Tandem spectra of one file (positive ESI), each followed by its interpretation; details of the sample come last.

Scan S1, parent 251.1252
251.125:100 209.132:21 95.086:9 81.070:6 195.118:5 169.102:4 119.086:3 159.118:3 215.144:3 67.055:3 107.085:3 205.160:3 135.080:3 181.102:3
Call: Ion C12H20NaO4+, likely [M+Na]+ of C12H20O4; structure open. Retention time: 243 s.

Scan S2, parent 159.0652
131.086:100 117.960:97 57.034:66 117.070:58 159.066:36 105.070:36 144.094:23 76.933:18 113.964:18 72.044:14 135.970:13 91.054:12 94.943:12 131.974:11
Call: Best ion formula, uncertain: C7H11O4+. A better scan would help confirm this. Retention time: 244 s.

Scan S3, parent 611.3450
180.102:100[C10H14NO2+] 303.170:59[C17H23N2O3+] 319.167:21[C17H23N2O4+] 304.175:7 181.106:7 164.071:4[C9H10NO2+] 330.396:4 52.898:4
Call: Ion C33H47N4O7+, likely [M+H]+ of C33H46N4O7; structure open. Likely class: Tetrapyrroles and derivatives. Retention time: 244 s.

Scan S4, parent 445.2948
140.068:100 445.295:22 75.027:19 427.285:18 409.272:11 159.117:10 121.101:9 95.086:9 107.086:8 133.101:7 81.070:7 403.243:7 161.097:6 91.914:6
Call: Composition C27H41O5+; not identified further. Much of the strong signal is not assigned to this ion. Retention time: 244 s.

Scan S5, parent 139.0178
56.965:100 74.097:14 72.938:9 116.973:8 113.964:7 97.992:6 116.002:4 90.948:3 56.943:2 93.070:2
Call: Reads as inorganic or metal-containing ion. Retention time: 245 s.

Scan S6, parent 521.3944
84.081:100[C5H10N+] 485.375:29[C30H49N2O3+ loss of 2 H2O] 130.087:13[C6H12NO2+] 147.114:11 503.386:9[C30H51N2O4+ loss of H2O] 521.397:7[C30H53N2O5+ (precursor)] 323.139:7 95.086:7[C7H11+] 354.792:6 243.855:6 291.764:6 116.136:5 109.933:5 60.074:5
Call: [M+H]+ of C30H52N2O5; probably CC(CCC(=O)NCCCCC(N)C(=O)O)C1CCC2C3CCC4CC(O)CCC4(C)C3CC(O)C12C or a near isomer. Likely class: Steroids and steroid derivatives. Retention time: 245 s.
Chance of each structure for C30H52N2O5 [M+H]+: 0.05 Lys-CDCA, CC(CCC(=O)NC(CCCCN)C(=O)O)C1CCC2C3C(O)CC4CC(O)CCC4(C)C3CCC12C; 0.04 CC(CCC(=O)NCCCCC(N)C(=O)O)C1CCC2C3C(O)CC4CC(O)CCC4(C)C3CCC12C (in silico); 0.04 CC(CCC(=O)NCCCCC(N)C(=O)O)C1CCC2C3CCC4CC(O)CCC4(C)C3CC(O)C12C; 0.04 CC(CCC(=O)NCCCCC(N)C(=O)O)C1CCC2C3CC(O)C4CC(O)CCC4(C)C3CCC12C (in silico); 0.83 something else

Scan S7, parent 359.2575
319.188:100 341.248:64[C23H33O2+ loss of H2O] 159.117:30[C12H15+] 359.260:18[C23H35O3+ (precursor)] 199.149:17[C15H19+ loss of C8H16O3] 121.101:16[C9H13+] 173.133:16[C13H17+ loss of C10H18O3] 107.086:16[C8H11+] 133.101:15[C10H13+] 323.237:15[C23H31O+ loss of 2 H2O] 147.117:8[C11H15+] 213.163:8[C16H21+ loss of C7H14O3] 145.101:8[C11H13+] 161.133:8[C12H17+ loss of C11H18O3]
Call: Composition C23H35O3+; not identified further. Likely class: Steroids and steroid derivatives. Retention time: 246 s.
Chance of each structure: 0.44 Norhyocholic acid, CC(CC(=O)O)C1CCC2C3C(O)C(O)C4CC(O)CCC4(C)C3CCC12C as [M+H-2H2O]+; 0.06 CC12CCC(O)CC1=CCC1C2CCC2(C)C(C3COC(=O)C3)CCC12 as [M+H]+; 0.50 something else

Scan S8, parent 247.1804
122.097:100[C8H12N+ loss of C7H11NO] 247.182:48[C15H23N2O+ (precursor)] 229.123:27 187.112:22[C13H15O+ loss of C2H8N2] 201.128:17[C14H17O+ loss of CH6N2] 99.044:15 126.091:13[C7H12NO+ loss of C8H11N] 83.086:11[C6H11+ loss of C9H12N2O] 185.097:11 159.117:11[C12H15+ loss of C3H8N2O] 133.065:10[C9H9O+ loss of C6H14N2] 119.086:9[C9H11+ loss of C6H12N2O] 124.088:8 121.089:8
Call: Composition C15H23N2O+; not identified further. A better scan would help confirm this. Retention time: 247 s.

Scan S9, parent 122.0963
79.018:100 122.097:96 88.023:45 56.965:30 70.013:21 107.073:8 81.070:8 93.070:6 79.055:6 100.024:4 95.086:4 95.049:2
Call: Composition C8H12N+; not identified further. A better scan would help confirm this. Much of the strong signal is not assigned to this ion. Retention time: 247 s.

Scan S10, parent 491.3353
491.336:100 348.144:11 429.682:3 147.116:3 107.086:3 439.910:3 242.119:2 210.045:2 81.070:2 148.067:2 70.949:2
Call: Low-mass fragments fit 107.086 C8H11+, 81.070 C6H9+. No formula scored well. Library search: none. Retention time: 247 s.

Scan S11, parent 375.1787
356.266:100 357.207:35 357.167:25[C19H26NaO5+ loss of H2O] 161.133:21[C12H17+] 95.086:21[C7H11+] 107.085:20[C8H11+] 105.071:19[C8H9+] 81.070:19[C6H9+] 119.086:18[C9H11+] 145.101:16[C11H13+] 208.096:16 121.102:15[C9H13+] 93.071:15[C7H9+] 350.967:15
Call: Best ion formula, uncertain: C19H28NaO6+. A better scan would help confirm this. Retention time: 247 s.

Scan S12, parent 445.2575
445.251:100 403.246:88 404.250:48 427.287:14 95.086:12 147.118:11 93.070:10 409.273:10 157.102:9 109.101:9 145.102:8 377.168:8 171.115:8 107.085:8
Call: Low-mass fragments fit 145.102 C11H13+, 109.101 C8H13+, 107.085 C8H11+, 95.086 C7H11+, 93.070 C7H9+. No formula scored well. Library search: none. Retention time: 248 s.

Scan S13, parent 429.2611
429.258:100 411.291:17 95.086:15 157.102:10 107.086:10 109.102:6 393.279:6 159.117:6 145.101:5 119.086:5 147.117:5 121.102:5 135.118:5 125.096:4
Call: Low-mass fragments fit 159.117 C12H15+, 157.102 C12H13+, 147.117 C11H15+, 145.101 C11H13+, 135.118 C10H15+, 125.096 C8H13O+, 121.102 C9H13+, 119.086 C9H11+, 109.102 C8H13+, 107.086 C8H11+, 95.086 C7H11+. No formula scored well. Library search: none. Retention time: 249 s.

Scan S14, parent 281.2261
281.226:100[C21H29+ (precursor)] 159.117:17[C12H15+ loss of C9H14] 95.086:15[C7H11+ loss of C14H18] 133.065:15 81.070:13[C6H9+] 185.133:12[C14H17+ loss of C7H12] 253.087:11 235.171:10 211.148:7[C16H19+ loss of C5H10] 107.086:6[C8H11+ loss of C13H18] 109.101:6[C8H13+ loss of C13H16] 87.044:6 119.086:6[C9H11+ loss of C12H18] 199.149:5[C15H19+ loss of C6H10]
Call: Best ion formula, uncertain: C21H29+. Retention time: 250 s.
Chance of each structure: 0.12 C=C1CCC2C3CC=C4C=C(C)CCC4(C)C3=CCC12C as [M+H]+; 0.07 C=C(C)C1CCC23CC=CC4CCCC42C=CC(C)=C3C1 as [M+H]+; 0.05 C=CC12CCC(=C)C=C1CCC1C2CCC2(C)C(O)CCC12 as [M+H-H2O]+; 0.76 something else

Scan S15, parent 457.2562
457.256:100[C25H38NaO6+ (precursor)] 95.086:25[C7H11+] 439.245:15[C25H36NaO5+ loss of H2O] 159.117:12[C12H15+] 109.101:12[C8H13+] 181.123:9[C11H17O2+] 155.087:8 417.818:8 133.102:8[C10H13+] 441.763:7 281.978:7 69.070:7[C5H9+] 57.014:7 123.116:6[C9H15+]
Call: Best ion formula, uncertain: C25H38NaO6+. Retention time: 252 s.

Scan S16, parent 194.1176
194.118:100[C11H16NO2+ (precursor)] 135.044:65[C8H7O2+ loss of C3H9N] 71.952:23 58.066:16[C3H8N+ loss of C8H8O2] 147.117:7 130.989:7 112.979:7 111.968:5 107.049:4[C7H7O+ loss of C4H9NO] 136.047:2 105.070:2 107.086:1 148.121:1
Call: Ion C11H16NO2+, likely [M]+ of C11H16NO2; structure open. Retention time: 253 s.
Chance of each structure for C11H16NO2 [M]+: 0.48 (4-carboxyphenyl)methyl-trimethylazanium, C[N+](C)(C)Cc1ccc(C(=O)O)cc1; 0.03 (3-carboxyphenyl)methyl-trimethylazanium, C[N+](C)(C)Cc1cccc(C(=O)O)c1; 0.49 something else

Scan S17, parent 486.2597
180.102:100[C10H14NO2+] 194.081:55[C10H12NO3+] 168.102:21[C9H14NO2+] 152.071:19[C8H10NO2+] 293.186:12[C16H25N2O3+ loss of C10H11NO3] 166.087:11[C9H12NO2+] 305.188:8 181.105:4 445.258:3 168.090:3 108.081:2 95.086:2
Call: Ion C26H36N3O6+, likely [M+H]+ of C26H35N3O6; structure open. Retention time: 254 s.
Chance of each structure for C26H35N3O6 [M+H]+: 0.12 CCC1C(=O)NC(Cc2[nH]c(Cc3[nH]c(C=O)c(C)c3CCC(=O)O)c(CCC(=O)O)c2C)C1C (in silico); 0.88 something else

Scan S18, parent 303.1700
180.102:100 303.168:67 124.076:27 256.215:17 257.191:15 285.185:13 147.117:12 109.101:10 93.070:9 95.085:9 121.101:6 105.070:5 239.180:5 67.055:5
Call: Low-mass fragments fit 147.117 C11H15+, 124.076 C7H10NO+, 121.101 C9H13+, 109.101 C8H13+, 105.070 C8H9+, 95.085 C7H11+, 93.070 C7H9+. Tentative formulas, best first: C17H23N2O3+ (71% of fragment height). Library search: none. Retention time: 255 s.

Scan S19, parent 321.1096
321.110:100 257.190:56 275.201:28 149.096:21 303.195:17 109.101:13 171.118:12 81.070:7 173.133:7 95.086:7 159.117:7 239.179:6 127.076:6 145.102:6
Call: Best ion formula, uncertain: C18H18NaO4+. A better scan would help confirm this. Retention time: 256 s.

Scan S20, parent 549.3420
300.183:100[C18H24N2O2+•] 299.175:45[C18H23N2O2+] 549.342:24[C32H45N4O4+ (precursor)] 301.188:14 425.268:10 424.260:8[C25H34N3O3+ loss of C7H11NO] 227.155:4 426.273:3 285.160:2
Call: Best ion formula, uncertain: C32H45N4O4+. Likely class: Tetrapyrroles and derivatives. A better scan would help confirm this. Retention time: 256 s.

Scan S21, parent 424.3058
371.259:100[C24H35O3+ loss of 2 H2O + NH3] 353.248:63[C24H33O2+ loss of H9NO3] 335.237:26[C24H31O+ loss of H11NO4] 372.261:15 119.086:12[C9H11+] 389.270:12[C24H37O4+ loss of H2O + NH3] 107.086:11[C8H11+] 159.117:7[C12H15+] 317.227:7 225.165:6[C17H21+ loss of C7H21NO5] 271.170:6 229.160:6[C16H21O+ loss of C8H21NO4] 185.133:6[C14H17+] 85.065:6[C5H9O+]
Call: [M+NH4]+ of C24H38O5; best candidate, uncertain: 7-Ketodeoxycholic acid, CC(CCC(=O)O)C1CCC2C3C(=O)CC4CC(O)CCC4(C)C3CC(O)C12C. Likely class: Steroids and steroid derivatives. Retention time: 257 s.
Chance of each structure for C24H38O5 [M+NH4]+: 0.52 7-Ketodeoxycholic acid, CC(CCC(=O)O)C1CCC2C3C(=O)CC4CC(O)CCC4(C)C3CC(O)C12C; 0.04 CC(CCC(=O)O)C1CCC2C3C(O)CC4CC(O)CCC4(C)C3C(=O)CC12C; 0.44 something else

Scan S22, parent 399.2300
168.102:100[C9H14NO2+] 107.049:34[C7H7O+] 293.186:32[C16H25N2O3+ loss of C7H6O] 108.081:18[C7H10N+] 275.176:14[C16H23N2O2+ loss of C7H8O2] 150.092:14[C9H12NO+] 274.144:11[C16H20NO3+ loss of C7H11NO] 126.091:5[C7H12NO+] 125.097:5[C8H13O+] 169.105:4 95.086:4 294.190:3 107.086:2 119.086:2
Call: Ion C23H31N2O4+, likely [M+H]+ of C23H30N2O4; structure open. Retention time: 258 s.

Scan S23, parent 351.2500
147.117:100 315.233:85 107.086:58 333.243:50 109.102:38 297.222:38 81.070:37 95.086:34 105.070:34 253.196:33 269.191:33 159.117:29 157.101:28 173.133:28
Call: Low-mass fragments fit 147.117 C11H15+, 109.102 C8H13+, 107.086 C8H11+, 105.070 C8H9+, 95.086 C7H11+, 81.070 C6H9+. No formula scored well. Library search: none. Retention time: 261 s.

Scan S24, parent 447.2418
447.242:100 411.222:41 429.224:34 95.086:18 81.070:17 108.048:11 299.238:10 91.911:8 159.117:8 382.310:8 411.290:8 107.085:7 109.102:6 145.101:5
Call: Precursor loses 2 H2O to 411.222. Low-mass fragments fit 159.117 C12H15+, 145.101 C11H13+, 109.102 C8H13+, 107.085 C8H11+, 95.086 C7H11+, 81.070 C6H9+. No formula scored well. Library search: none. Retention time: 263 s.

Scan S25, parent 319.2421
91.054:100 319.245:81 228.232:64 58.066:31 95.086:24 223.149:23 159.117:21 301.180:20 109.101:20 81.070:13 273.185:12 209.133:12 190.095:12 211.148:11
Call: Low-mass fragments fit 159.117 C12H15+, 109.101 C8H13+, 95.086 C7H11+, 91.054 C7H7+, 81.070 C6H9+, 58.066 C3H8N+. Commonly read as 91.054 (benzyl or tropylium), though other structures fit. No formula scored well. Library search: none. Retention time: 263 s.

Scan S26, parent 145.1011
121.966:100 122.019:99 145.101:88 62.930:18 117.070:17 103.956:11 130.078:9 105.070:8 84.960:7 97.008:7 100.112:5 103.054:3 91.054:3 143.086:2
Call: Composition C11H13+; not identified further. A better scan would help confirm this. Much of the strong signal is not assigned to this ion. Retention time: 263 s.

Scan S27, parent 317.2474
317.248:100[C21H33O2+ (precursor)] 149.133:25[C11H17+ loss of C10H16O2] 299.237:15[C21H31O+ loss of H2O] 135.117:14[C10H15+ loss of C11H18O2] 107.086:13[C8H11+] 271.205:13[C19H27O+ loss of C2H6O] 95.086:10[C7H11+] 81.070:10[C6H9+] 281.227:10[C21H29+ loss of 2 H2O] 133.101:10[C10H13+ loss of C11H20O2] 147.117:10[C11H15+ loss of C10H18O2] 193.123:9[C12H17O2+ loss of C9H16] 93.070:8[C7H9+] 109.101:8[C8H13+]
Call: Composition C21H33O2+; not identified further. A better scan would help confirm this. Retention time: 267 s.
Chance of each structure for C21H32O2 [M+H]+: 0.48 pregnenolone, CC(=O)C1CCC2C3CC=C4CC(O)CCC4(C)C3CCC12C; 0.07 3-Ethynyl-5alpha-androstane-3beta,17beta-diol, C#CC1(O)CCC2(C)C(CCC3C4CCC(O)C4(C)CCC32)C1; 0.05 pregn-20-yne-3,17-diol, (3alpha,5beta,17alpha)-, C#CC1(O)CCC2C3CCC4CC(O)CCC4(C)C3CCC21C; 0.03 CC(=O)OC1CCC2(C)C(CCC3C4CCC(C)=C4CCC32)C1; 0.37 something else

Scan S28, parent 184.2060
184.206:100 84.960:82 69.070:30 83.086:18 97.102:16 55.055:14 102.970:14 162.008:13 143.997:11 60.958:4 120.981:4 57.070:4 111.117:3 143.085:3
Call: Composition C12H26N+; not identified further. Retention time: 268 s.

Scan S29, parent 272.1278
272.128:100[C16H18NO3+ (precursor)] 145.101:23[C11H13+ loss of C5H5NO3] 253.196:22 159.117:18[C12H15+ loss of C4H3NO3] 95.086:18[C7H11+ loss of C9H7NO3] 147.117:12[C11H15+ loss of C5H3NO3] 254.200:10 201.164:10 227.144:8 183.117:8[C14H15+ loss of C2H3NO3] 109.101:8[C8H13+ loss of C8H5NO3] 105.071:8[C8H9+ loss of C8H9NO3] 255.210:7 131.086:7[C10H11+ loss of C6H7NO3]
Call: Best ion formula, uncertain: C16H18NO3+. Retention time: 268 s.

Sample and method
Organism or sample type: Rattus norvegicus
Instrument: Q Exactive
Preparation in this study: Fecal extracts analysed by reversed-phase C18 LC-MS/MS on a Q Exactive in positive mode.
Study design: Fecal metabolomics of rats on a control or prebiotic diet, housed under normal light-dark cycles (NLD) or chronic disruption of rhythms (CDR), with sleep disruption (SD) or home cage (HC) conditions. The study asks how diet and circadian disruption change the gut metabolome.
Sample metadata: material: feces; treatment: control diet; setting: chronic disruption of rhythms
Study: ONR Primary - Rat - fecal
